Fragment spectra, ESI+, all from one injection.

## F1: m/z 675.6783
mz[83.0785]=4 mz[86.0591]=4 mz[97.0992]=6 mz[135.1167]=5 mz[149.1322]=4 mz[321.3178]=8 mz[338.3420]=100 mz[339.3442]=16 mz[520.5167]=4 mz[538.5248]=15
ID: Possibly a dimer of the ion at 338.3420. Tentative formulas, best first: C44H87N2O2+ 0.28. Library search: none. Retention 469 s.

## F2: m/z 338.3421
mz[83.0853]=2(C6H11+) mz[97.1005]=2(C7H13+) mz[135.1153]=2 mz[212.1989]=2 mz[282.2826]=2 mz[303.3061]=6 mz[304.3140]=2 mz[321.3161]=19(C22H41O+) mz[322.3178]=4 mz[338.3423]=100(C22H44NO+ precursor)
ID: Ion formula C22H44NO+; adduct and structure open. This scan alone may not settle the call. (p = 0.98). Retention 471 s.

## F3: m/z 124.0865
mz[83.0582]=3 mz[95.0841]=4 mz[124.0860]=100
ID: Ion formula probably C6H10N3+. This scan alone may not settle the call. Retention 490 s.

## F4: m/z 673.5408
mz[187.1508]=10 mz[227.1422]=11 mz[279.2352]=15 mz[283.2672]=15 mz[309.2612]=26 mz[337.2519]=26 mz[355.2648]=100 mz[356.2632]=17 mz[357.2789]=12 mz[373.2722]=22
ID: Ion formula C42H73O6+; adduct and structure open. This scan alone may not settle the call. Retention 491 s.

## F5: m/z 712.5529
mz[81.0687]=8 mz[119.0881]=7 mz[135.1155]=9 mz[149.1321]=9(C11H17+) mz[161.1301]=7 mz[203.1455]=9 mz[243.2139]=11 mz[339.2669]=25(C24H35O+) mz[414.2968]=100 mz[415.2962]=19
ID: Ion formula probably C44H74NO6+. (p = 0.60). Retention 492 s.

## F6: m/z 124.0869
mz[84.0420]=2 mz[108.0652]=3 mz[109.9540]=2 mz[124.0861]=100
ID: Ion C6H10N3+, likely [M+H]+ of C6H9N3; structure open. Retention 493 s.

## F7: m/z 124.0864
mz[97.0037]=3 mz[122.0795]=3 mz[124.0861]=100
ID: Ion formula C6H10N3+; adduct and structure open. This scan alone may not settle the call. Retention 495 s.

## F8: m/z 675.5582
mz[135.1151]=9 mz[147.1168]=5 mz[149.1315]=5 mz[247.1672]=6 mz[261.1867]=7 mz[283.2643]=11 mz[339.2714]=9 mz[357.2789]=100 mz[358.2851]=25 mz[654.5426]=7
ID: Small ions: 149.1315 C11H17+, 147.1168 C11H15+. Formula: undetermined. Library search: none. Retention 498 s.

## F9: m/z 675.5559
mz[149.1320]=4(C11H17+) mz[195.1398]=6 mz[211.1480]=4(C16H19+) mz[265.2475]=5 mz[283.2635]=14(C18H35O2+) mz[284.2656]=4 mz[339.2667]=6(C24H35O+) mz[357.2784]=100(C24H37O2+) mz[358.2822]=26 mz[359.2838]=4
ID: Ion C42H75O6+, likely [M+H]+ of C42H74O6; structure open. Likely class: Steroids and steroid derivatives. (p = 0.87). Retention 499 s.
Possible structures for C42H74O6 [M+H]+ (probability): CCCCCCC(O)CCCCCCCCCCC(=O)OC1CCC2(C)C(CCC3C2CC(O)C2(C)C(C(C)CCC(=O)O)CCC32)C1 (in silico) (0.08); CCCCCCC(O)CCCCCCCCCCC(=O)OC1CCC2(C)C(C1)CC(O)C1C2CCC2(C)C(C(C)CCC(=O)O)CCC12 (in silico) (0.06); other (0.86)

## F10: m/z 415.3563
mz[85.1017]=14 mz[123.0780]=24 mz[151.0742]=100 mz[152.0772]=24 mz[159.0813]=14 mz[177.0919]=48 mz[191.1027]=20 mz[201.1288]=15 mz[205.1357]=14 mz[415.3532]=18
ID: Ion formula probably C28H47O2+. Retention 499 s.

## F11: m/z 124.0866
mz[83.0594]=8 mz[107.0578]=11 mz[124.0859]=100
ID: Ion formula C6H10N3+; adduct and structure open. This scan alone may not settle the call. Retention 501 s.

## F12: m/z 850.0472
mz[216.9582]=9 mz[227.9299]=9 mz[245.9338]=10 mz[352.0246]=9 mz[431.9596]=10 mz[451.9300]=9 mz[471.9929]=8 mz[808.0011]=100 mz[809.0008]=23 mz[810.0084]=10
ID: Precursor loses C3H6 to 808.0011. Formula: undetermined. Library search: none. Retention 505 s.

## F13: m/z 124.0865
mz[83.0601]=4(C4H7N2+) mz[107.0605]=4(C6H7N2+) mz[112.0324]=5 mz[124.0875]=100(C6H10N3+ precursor)
ID: Ion formula C6H10N3+; adduct and structure open. (p = 0.92). Retention 506 s.

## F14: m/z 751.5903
mz[93.0683]=7 mz[147.1186]=8 mz[161.1315]=8(C12H17+) mz[177.1257]=7 mz[181.1180]=9 mz[189.1610]=12 mz[357.2793]=100(C24H37O2+) mz[358.2836]=21 mz[359.2935]=29(C24H39O2+) mz[715.5688]=18(C48H75O4+)
ID: Ion C48H79O6+, likely [M+H]+ of C48H78O6; structure open. Likely class: Steroids and steroid derivatives. (p = 0.77). Retention 507 s.
Possible structures for C48H78O6 [M+H]+ (probability): CC(CCC(=O)O)C1CCC2C3CCC4CC(OC(=O)CCC(C)C5CCC6C7C(O)CC8CC(O)CCC8(C)C7CCC56C)CCC4(C)C3CCC12C (0.21); CC(CCC(=O)O)C1CCC2C3CCC4CC(OC(=O)CCC(C)C5CCC6C7CC(O)C8CC(O)CCC8(C)C7CCC56C)CCC4(C)C3CCC12C (0.04); other (0.75)

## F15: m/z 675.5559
mz[161.1322]=4(C12H17+) mz[215.1799]=4(C16H23+) mz[265.2524]=6(C18H33O+) mz[283.2650]=23 mz[284.2662]=4 mz[339.2698]=9 mz[357.2793]=100(C24H37O2+) mz[358.2830]=28 mz[359.2863]=4 mz[375.2892]=5(C24H39O3+)
ID: Ion C42H75O6+, likely [M+H]+ of C42H74O6; structure open. Likely class: Steroids and steroid derivatives. (p = 0.89). Retention 508 s.
Possible structures for C42H74O6 [M+H]+ (probability): CCCCCCC(O)CCCCCCCCCCC(=O)OC1CCC2(C)C(CCC3C2CC(O)C2(C)C(C(C)CCC(=O)O)CCC32)C1 (in silico) (0.08); CCCCCCC(O)CCCCCCCCCCC(=O)OC1CCC2(C)C(C1)CC(O)C1C2CCC2(C)C(C(C)CCC(=O)O)CCC12 (in silico) (0.06); other (0.86)

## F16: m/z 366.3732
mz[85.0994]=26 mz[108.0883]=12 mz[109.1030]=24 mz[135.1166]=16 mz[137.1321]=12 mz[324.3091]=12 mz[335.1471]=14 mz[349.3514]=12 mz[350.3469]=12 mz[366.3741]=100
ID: Ion formula probably C24H48NO+. Retention 508 s.

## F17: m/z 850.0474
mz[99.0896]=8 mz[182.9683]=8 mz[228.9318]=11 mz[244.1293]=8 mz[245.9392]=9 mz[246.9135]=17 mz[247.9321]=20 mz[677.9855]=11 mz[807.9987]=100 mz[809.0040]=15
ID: Precursor loses C3H6 to 807.9987. Formula: undetermined. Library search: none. Retention 509 s.

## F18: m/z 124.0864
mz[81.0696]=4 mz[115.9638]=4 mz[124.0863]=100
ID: Ion formula probably C6H10N3+. This scan alone may not settle the call. Retention 510 s.

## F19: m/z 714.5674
mz[161.1335]=5 mz[211.1477]=6(C16H19+) mz[339.2682]=8(C24H35O+) mz[414.3003]=100(C26H40NO3+) mz[415.3018]=31 mz[416.3103]=12 mz[417.3146]=9 mz[432.3129]=4 mz[556.5341]=7 mz[557.5394]=4
ID: Ion formula probably C44H76NO6+. The call may need more than this one scan. (p = 0.50). Retention 516 s.

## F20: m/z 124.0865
mz[82.0595]=6 mz[83.0603]=6(C4H7N2+) mz[124.0872]=100(C6H10N3+ precursor)
ID: Ion formula C6H10N3+; adduct and structure open. This scan alone may not settle the call. (p = 0.90). Retention 516 s.

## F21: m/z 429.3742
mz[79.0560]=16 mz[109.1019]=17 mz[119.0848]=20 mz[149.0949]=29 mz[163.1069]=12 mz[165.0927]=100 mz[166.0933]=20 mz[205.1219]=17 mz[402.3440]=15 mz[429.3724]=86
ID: Ion formula probably C29H49O2+. Retention 518 s.

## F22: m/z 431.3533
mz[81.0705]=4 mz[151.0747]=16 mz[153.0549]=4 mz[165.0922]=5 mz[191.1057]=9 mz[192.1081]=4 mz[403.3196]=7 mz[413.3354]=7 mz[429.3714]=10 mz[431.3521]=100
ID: Ion formula probably C28H47O3+. Retention 521 s.

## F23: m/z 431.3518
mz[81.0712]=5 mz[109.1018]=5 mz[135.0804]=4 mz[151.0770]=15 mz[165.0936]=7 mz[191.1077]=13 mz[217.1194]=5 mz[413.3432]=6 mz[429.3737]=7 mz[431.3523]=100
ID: Ion formula probably C28H47O3+. Retention 522 s.

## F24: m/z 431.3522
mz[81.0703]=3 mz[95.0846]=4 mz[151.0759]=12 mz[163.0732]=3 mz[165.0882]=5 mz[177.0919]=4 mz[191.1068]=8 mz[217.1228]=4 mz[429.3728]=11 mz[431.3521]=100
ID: Ion formula C28H47O3+; adduct and structure open. Retention 523 s.

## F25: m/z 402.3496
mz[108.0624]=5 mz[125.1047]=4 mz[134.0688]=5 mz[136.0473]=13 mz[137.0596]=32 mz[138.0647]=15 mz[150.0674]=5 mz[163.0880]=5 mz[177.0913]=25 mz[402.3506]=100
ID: Formula: undetermined. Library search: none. Retention 523 s.

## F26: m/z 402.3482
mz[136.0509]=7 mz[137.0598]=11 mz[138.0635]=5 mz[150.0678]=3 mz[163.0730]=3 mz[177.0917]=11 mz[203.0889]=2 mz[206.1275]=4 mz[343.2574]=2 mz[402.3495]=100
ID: Formula: undetermined. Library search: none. Retention 525 s.

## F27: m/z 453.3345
mz[139.1466]=2 mz[187.0371]=100(C9H8NaO3+) mz[188.0389]=12 mz[205.0430]=7 mz[453.3347]=73(C28H46NaO3+ precursor)
ID: Ion formula probably C28H46NaO3+. (p = 0.58). Retention 528 s.
Possible structures for C28H46O3 [M+Na]+ (probability): Cc1c(O)cc2c(c1C=O)OC(C)(CCCC(C)CCCC(C)CCCC(C)C)CC2 (0.11); Cc1cc(O)c(C=O)c2c1OC(C)(CCCC(C)CCCC(C)CCCC(C)C)CC2 (0.10); CC(=O)c1c(O)ccc2c1OC(C)(CCCC(C)CCCC(C)CCCC(C)C)CC2 (0.06); CC(=O)c1cc2c(cc1O)OC(C)(CCCC(C)CCCC(C)CCCC(C)C)CC2 (0.04); other (0.69)

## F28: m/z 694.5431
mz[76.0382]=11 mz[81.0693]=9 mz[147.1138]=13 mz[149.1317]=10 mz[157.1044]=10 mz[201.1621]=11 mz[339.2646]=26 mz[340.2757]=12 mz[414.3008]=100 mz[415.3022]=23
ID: Small ions: 149.1317 C11H17+, 81.0693 C6H9+. Formula: undetermined. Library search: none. Retention 529 s.

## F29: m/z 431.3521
mz[151.0753]=5(C9H11O2+) mz[165.0524]=5 mz[165.0895]=9 mz[167.0699]=39(C9H11O3+) mz[193.0859]=6(C11H13O3+) mz[207.1015]=11(C12H15O3+) mz[221.1208]=7 mz[413.3389]=5(C28H45O2+) mz[429.3706]=6 mz[431.3534]=100(C28H47O3+ precursor)
ID: Ion formula probably C28H47O3+. This scan alone may not settle the call. (p = 0.82). Retention 530 s.

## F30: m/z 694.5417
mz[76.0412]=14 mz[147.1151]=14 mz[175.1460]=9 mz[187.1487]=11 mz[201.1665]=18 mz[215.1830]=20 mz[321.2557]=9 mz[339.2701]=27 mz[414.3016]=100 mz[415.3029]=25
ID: Formula: undetermined. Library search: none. Retention 530 s.

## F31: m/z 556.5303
mz[252.2691]=16(C17H34N+) mz[254.2928]=9 mz[266.2847]=38(C18H36N+) mz[270.2798]=11(C17H36NO+) mz[284.2982]=26 mz[520.5178]=17 mz[538.5191]=100(C34H68NO3+) mz[539.5230]=28 mz[540.5224]=10 mz[556.5316]=50(C34H70NO4+ precursor)
ID: Tentatively the lipid Cer 34:0;O3 (C34H69NO4, [M+H]+). (p = 0.58). Retention 539 s.

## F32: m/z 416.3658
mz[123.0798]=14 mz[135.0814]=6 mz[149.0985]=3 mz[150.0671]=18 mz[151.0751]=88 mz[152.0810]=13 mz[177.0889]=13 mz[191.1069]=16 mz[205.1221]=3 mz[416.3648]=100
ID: Tentative formulas, best first: C24H51NO2P+ 0.13. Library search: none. Retention 540 s.

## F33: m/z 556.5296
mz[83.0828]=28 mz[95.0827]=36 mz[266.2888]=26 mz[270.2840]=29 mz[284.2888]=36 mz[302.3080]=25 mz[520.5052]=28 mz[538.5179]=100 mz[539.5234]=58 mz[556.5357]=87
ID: Precursor loses H2O to 538.5179. Formula: undetermined. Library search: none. Retention 540 s.

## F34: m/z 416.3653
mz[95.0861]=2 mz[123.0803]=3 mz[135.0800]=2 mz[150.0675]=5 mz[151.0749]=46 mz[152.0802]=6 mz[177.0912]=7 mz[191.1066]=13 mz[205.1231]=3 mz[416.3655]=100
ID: Small ions: 123.0803 C8H11O+. Tentative formulas, best first: C24H51NO2P+ 0.10. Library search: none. Retention 541 s.
